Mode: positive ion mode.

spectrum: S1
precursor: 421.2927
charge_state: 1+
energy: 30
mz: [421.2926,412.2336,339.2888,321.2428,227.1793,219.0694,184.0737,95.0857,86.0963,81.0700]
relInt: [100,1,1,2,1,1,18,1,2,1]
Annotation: Fragments with one fitting formula: 95.0857 C7H11+, 86.0963 C5H12N+. Retention 3.2 min.

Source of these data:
Source: Arabidopsis thaliana
MS platform: Thermo Q Exactive HF hybrid Orbitrap
Method: lipidomics, CSH C18, positive mode
Material: plant tissue
Project: Arabidopsis Nit1 knockout metabolomics
